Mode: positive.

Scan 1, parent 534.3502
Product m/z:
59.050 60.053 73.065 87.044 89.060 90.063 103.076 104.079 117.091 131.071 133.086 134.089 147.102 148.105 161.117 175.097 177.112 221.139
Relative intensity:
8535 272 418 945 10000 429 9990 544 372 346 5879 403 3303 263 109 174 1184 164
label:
[C3H7O+] - [C4H9O+] [C4H7O2+] [C4H9O2+] - [C5H11O2+ (*CCOCCOC)] - - - [C6H13O3+] - [C7H15O3+ (*CCOCCOCCOC)] - - - [C8H17O4+] -
Call: Likely COCCOCCOCCOCCOCCOCCOCCOCCOCCOCCOCCO (C23H48O12, [M+NH4]+). Likely class: Organooxygen compounds. Retention 2.9 min.
Possible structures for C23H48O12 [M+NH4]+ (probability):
- COCCOCCOCCOCCOCCOCCOCCOCCOCCOCCOCCO, p=0.72
- something else, p=0.28

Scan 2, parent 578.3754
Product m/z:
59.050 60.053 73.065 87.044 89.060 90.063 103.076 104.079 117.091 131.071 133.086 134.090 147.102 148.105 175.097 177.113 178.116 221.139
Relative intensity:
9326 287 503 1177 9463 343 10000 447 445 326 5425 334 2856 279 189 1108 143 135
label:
[C3H7O+] - [C4H9O+] [C4H7O2+] [C4H9O2+] - [C5H11O2+ (*CCOCCOC)] - [C6H13O2+] - [C6H13O3+] - [C7H15O3+ (*CCOCCOCCOC)] - - [C8H17O4+] - -
Call: Likely COCCOCCOCCOCCOCCOCCOCCOCCOCCOCCOCCOCCO (C25H52O13, [M+NH4]+). Likely class: Organooxygen compounds. Retention 2.9 min.
Possible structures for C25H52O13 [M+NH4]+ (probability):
- COCCOCCOCCOCCOCCOCCOCCOCCOCCOCCOCCOCCO, p=0.73
- something else, p=0.27

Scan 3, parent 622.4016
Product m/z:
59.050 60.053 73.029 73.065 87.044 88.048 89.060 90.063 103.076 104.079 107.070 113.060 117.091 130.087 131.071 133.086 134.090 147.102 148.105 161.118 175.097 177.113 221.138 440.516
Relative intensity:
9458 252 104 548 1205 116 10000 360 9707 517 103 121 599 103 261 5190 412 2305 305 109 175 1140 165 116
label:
[C3H7O+] - - [C4H9O+] [C4H7O2+] - [C4H9O2+] - [C5H11O2+] - - - [C6H13O2+] - - [C6H13O3+] - [C7H15O3+] - - - [C8H17O4+] - -
Call: [M+NH4]+ of C27H56O14; best candidate, uncertain: COCCOCCOCCOCCOCCOCCOCCOCCOCCOCCOCCOCCOCCO. Likely class: Organooxygen compounds. Retention 3.0 min.
Possible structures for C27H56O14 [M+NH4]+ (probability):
- COCCOCCOCCOCCOCCOCCOCCOCCOCCOCCOCCOCCOCCO, p=0.65
- something else, p=0.35

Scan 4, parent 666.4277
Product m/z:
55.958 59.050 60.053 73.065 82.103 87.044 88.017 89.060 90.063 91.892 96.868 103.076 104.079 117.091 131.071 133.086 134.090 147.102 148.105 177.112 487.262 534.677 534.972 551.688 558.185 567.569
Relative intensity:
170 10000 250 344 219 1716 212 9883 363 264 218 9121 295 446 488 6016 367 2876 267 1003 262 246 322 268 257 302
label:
- [C3H7O+] - - - [C4H7O2+] - [C4H9O2+] - - - [C5H11O2+] - [C6H13O2+] [C6H11O3+] [C6H13O3+] - [C7H15O3+] - [C8H17O4+] - - - - - -
Call: [M+NH4]+ of C29H60O15; best candidate, uncertain: COCCOCCOCCOCCOCCOCCOCCOCCOCCOCCOCCOCCOCCOCCO. Likely class: Organooxygen compounds. Retention 3.0 min.
Possible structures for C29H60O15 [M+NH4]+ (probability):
- COCCOCCOCCOCCOCCOCCOCCOCCOCCOCCOCCOCCOCCOCCO, p=0.69
- something else, p=0.31

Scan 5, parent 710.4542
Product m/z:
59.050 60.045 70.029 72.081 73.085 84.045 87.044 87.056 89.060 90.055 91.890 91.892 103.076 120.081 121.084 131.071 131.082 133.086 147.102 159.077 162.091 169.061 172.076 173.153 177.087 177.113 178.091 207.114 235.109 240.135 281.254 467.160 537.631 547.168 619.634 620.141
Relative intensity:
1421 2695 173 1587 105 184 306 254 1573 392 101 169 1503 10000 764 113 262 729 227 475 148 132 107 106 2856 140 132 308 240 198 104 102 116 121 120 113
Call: Low-mass fragments fit 133.086 C6H13O3+, 120.081 C8H10N+, 103.076 C5H11O2+, 89.060 C4H9O2+, 72.081 C4H10N+, 60.045 C2H6NO+, 59.050 C3H7O+. Formula candidates: C44H60N3O5+ (score 0.20, explains 100%). Retention 3.1 min.

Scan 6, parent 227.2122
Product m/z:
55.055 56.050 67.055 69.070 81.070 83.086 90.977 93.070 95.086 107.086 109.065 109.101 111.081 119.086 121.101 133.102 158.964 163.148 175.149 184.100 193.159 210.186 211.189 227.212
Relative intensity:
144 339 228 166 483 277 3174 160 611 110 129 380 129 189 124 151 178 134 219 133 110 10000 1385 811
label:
- - - - [C6H9+ (loss of C7H18N2O)] - - - [C7H11+ (loss of C6H16N2O)] - - - - - - - - - - - - [C13H24NO+ (loss of NH3)] - [C13H27N2O+ (precursor)]
Call: Tentative composition C13H27N2O+. Retention 3.3 min.

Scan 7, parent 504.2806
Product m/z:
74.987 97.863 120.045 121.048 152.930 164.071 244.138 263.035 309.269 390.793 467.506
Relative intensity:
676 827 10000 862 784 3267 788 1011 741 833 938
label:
- - [C7H6NO+] - - [C9H10NO2+] - - - - -
Call: Tentative composition C24H42NO10+. Likely class: Benzene and substituted derivatives. Retention 3.4 min.
Possible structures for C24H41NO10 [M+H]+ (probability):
- COCCOCCOCCOCCOCCOCCOCCOCCOC(=O)c1ccc(N)cc1, p=0.14
- something else, p=0.86

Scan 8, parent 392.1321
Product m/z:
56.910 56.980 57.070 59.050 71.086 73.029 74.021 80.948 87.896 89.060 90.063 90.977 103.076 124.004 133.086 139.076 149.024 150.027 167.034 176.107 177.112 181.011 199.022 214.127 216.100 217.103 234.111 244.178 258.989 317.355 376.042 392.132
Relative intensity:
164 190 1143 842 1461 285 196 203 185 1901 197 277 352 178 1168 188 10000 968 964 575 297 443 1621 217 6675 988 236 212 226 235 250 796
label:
- - [C4H9+] [C3H7O+] [C5H11+] - - - - [C4H9O2+] - - - - [C6H13O3+] - [C8H5O3+] - [C8H7O4+] [C11H14NO+] - [C6H6NaO5+] [C6H8NaO6+ (loss of C11H15NO2)] - [C11H15NNaO2+ (loss of C6H8O6)] - - - - - - [C17H23NNaO8+ (precursor)]
Call: Ion C17H23NNaO8+, likely [M+Na]+ of C17H23NO8; structure open. Another ion of the same compound would help confirm this. Retention 3.5 min.

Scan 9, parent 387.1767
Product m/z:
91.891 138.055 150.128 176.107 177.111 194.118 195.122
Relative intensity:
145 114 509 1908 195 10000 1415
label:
- - [C10H16N+] [C11H14NO+] - [C11H16NO2+ (loss of C6H11NO6)] -
Call: Ion C17H27N2O8+, likely [M+NH4]+ of C17H23NO8; structure open. Retention 3.5 min.

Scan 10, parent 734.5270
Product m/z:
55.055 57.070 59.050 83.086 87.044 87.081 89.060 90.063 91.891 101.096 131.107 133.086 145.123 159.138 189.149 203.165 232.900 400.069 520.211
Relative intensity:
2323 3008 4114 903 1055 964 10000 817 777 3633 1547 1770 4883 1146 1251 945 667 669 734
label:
[C4H7+] [C4H9+] [C3H7O+] [C6H11+] [C4H7O2+] [C5H11O+] [C4H9O2+] - - [C6H13O+] [C7H15O2+] [C6H13O3+] [C8H17O2+] [C9H19O2+] [C10H21O3+] [C11H23O3+] - - -
Call: Ion C35H76NO14+, likely [M+NH4]+ of C35H72O14; structure open. Likely class: Organooxygen compounds. Retention 4.5 min.

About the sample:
Source: Homo sapiens
Acquired on: Q Exactive
This injection: material: serum
Project: U19 T1000 Serum Untargeted Metabolomics
Keywords: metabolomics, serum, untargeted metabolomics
